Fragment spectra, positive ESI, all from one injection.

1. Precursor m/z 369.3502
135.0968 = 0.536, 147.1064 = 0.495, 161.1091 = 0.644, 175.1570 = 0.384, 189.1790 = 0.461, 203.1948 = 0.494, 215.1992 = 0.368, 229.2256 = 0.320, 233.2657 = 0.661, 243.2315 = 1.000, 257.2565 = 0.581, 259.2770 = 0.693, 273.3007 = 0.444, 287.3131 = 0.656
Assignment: The ion is C27H45+. A better scan would help confirm this. Some main peaks are unassigned, so the spectrum may be mixed. Observed at 4362 s.

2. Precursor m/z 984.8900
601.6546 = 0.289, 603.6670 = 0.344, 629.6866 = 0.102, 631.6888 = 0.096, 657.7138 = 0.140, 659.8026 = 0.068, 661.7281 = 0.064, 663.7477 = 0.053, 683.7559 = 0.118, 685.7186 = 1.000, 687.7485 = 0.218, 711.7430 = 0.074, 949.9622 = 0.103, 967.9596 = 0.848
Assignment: Best ion formula, uncertain: C63H118NO6+. A better scan would help confirm this. Observed at 4363 s.

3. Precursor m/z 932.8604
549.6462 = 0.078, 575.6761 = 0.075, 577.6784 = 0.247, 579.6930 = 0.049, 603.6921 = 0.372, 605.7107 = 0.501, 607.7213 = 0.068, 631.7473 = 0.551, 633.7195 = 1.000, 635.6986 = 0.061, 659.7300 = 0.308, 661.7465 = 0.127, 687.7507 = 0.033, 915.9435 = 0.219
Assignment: Best ion formula, uncertain: C59H114NO6+. A better scan would help confirm this. Observed at 4366 s.

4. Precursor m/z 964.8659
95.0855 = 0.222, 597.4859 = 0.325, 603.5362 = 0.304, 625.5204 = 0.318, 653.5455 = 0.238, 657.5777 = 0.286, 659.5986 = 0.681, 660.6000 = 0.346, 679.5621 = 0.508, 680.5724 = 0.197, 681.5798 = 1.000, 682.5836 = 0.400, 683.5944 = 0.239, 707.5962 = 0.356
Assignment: Best ion formula, uncertain: C63H114NO5+. A better scan would help confirm this. Observed at 4366 s.

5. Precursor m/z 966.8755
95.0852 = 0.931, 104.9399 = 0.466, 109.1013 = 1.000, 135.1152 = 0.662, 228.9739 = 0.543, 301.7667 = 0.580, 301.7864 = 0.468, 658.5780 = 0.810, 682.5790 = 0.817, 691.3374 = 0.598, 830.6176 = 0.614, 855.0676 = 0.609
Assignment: Best ion formula, uncertain: C63H114NO5+. What was isolated is the M+2 isotope of that ion. Observed at 4371 s.

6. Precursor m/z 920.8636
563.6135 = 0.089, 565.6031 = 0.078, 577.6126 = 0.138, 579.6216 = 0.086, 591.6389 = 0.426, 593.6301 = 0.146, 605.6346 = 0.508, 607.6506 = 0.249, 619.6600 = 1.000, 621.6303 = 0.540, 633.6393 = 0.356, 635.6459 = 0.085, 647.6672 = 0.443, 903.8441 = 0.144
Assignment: Best ion formula, uncertain: C58H114NO6+. A better scan would help confirm this. Observed at 4373 s.

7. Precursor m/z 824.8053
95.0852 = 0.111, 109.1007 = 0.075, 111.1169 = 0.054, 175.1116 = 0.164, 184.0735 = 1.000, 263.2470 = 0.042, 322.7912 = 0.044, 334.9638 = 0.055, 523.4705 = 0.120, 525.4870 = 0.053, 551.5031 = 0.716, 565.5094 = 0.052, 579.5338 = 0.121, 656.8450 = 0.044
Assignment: Fragments with one fitting formula: 111.1169 C8H15+, 109.1007 C8H13+, 95.0852 C7H11+. No formula scored well. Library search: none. Observed at 4375 s.

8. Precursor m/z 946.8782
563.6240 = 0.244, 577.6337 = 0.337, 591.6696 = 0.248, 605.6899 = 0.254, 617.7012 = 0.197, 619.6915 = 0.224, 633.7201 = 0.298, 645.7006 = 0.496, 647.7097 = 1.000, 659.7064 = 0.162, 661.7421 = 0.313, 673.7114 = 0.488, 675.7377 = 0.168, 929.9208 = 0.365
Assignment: Best ion formula, uncertain: C60H116NO6+. Observed at 4379 s.

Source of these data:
Source: Homo sapiens
MS platform: LTQ Orbitrap Velos
Study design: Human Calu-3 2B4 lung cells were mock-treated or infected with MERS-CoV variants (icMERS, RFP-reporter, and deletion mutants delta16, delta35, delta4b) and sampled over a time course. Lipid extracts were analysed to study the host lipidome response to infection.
Run details: treatment: MERS-CoV delta16 mutant infection; method: lipidomics, positive mode; time: 12 hours; material: Calu-3 2B4 cells
Dataset: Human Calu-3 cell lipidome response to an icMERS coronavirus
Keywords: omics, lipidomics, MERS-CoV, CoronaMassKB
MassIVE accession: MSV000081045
